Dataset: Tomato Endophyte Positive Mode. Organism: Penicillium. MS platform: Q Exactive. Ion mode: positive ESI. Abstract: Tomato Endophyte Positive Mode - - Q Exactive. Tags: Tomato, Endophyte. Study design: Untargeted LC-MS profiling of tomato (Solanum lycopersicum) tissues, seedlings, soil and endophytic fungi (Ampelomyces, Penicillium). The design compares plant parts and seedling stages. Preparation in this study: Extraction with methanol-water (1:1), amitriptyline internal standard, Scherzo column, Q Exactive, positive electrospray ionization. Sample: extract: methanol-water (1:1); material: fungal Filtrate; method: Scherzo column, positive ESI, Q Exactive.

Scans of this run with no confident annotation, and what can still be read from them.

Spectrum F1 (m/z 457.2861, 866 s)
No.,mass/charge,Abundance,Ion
1,87.0097,55,
2,113.0378,53,C9H5+
3,123.0415,76,
4,272.9830,57,
5,289.0983,387,C16H18O3P+
6,345.1613,499,C20H26O3P+
7,358.2270,58,
8,401.2236,1000,C24H34O3P+ (loss of C4H8)
9,457.2876,77,C28H42O3P+ precursor
ID: Ion C28H42O3P+, likely [M+H]+ of C28H41O3P; structure open.
Chance of each structure for C28H41O3P [M+H]+: 27% CC(C)(C)c1cc(C(C)(C)C)c2op(O)oc3c(C(C)(C)C)cc(C(C)(C)C)cc3c2c1 | 73% none of these

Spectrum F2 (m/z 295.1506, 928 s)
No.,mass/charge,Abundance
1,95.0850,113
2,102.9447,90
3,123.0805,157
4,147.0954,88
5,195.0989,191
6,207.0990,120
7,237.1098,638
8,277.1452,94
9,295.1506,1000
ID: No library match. Candidate ion formulas, none certain: C12H27N2O2S2+ (81% of fragment height). Top candidate: [M+H]+ of C12H26N2O2S2. Assuming C12H27N2O2S2+: peaks explained: 237.1098 C9H21N2OS2+, 207.0990 C8H19N2S2+, 195.0989 C7H19N2S2+, 147.0954 C6H15N2S+, 123.0805 C8H11O+, 95.0850 C7H11+.

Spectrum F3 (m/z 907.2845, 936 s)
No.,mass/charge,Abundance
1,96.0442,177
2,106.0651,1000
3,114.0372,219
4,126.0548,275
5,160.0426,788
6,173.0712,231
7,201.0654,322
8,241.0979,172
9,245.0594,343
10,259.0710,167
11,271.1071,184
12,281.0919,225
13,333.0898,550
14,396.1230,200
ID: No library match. No confident formula. Small ions: 126.0548 C6H8NO2+, 106.0651 C7H8N+, 96.0442 C5H6NO+.
